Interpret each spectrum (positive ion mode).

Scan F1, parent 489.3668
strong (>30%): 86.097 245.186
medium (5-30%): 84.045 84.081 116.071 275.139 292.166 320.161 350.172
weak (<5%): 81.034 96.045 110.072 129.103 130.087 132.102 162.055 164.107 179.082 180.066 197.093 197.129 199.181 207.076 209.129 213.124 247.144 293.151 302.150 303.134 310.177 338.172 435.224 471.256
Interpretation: Low-mass fragments fit 116.071 C5H10NO2+, 86.097 C5H12N+, 84.081 C5H10N+, 84.045 C4H6NO+. No confident formula. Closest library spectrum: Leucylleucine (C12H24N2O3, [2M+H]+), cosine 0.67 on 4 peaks; too weak to name it. RT 3.0 min.

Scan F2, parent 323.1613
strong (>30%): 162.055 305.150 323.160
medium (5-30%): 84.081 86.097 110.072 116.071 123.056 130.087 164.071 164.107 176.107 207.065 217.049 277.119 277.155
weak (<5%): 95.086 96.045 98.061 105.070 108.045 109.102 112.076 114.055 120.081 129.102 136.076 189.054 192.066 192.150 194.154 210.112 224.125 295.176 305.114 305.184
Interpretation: Best ion formula, uncertain: C16H23N2O5+. Estimated probability 0.74. RT 3.2 min.

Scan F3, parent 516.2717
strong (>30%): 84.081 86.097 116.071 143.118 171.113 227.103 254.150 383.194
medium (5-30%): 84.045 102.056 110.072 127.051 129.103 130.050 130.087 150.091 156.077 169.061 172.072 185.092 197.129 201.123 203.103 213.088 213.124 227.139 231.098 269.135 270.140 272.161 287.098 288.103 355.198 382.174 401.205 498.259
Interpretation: Low-mass fragments fit 172.072 C6H10N3O3+, 129.103 C6H13N2O+, 127.051 C5H7N2O2+, 116.071 C5H10NO2+, 102.056 C4H8NO2+, 86.097 C5H12N+, 84.081 C5H10N+, 84.045 C4H6NO+. Tentative formulas, best first: C27H38N3O7+ (score 0.28, explains 93%). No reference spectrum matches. RT 3.1 min.

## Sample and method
Sample origin: Mus musculus
MS platform: Q Exactive
Study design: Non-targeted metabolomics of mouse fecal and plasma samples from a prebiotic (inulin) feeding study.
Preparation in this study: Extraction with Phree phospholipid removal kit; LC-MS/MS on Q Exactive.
Extract: Phree phospholipid removal kit
Treatment: inulin prebiotic
Material: feces
Study: Plasma and Fecal Samples
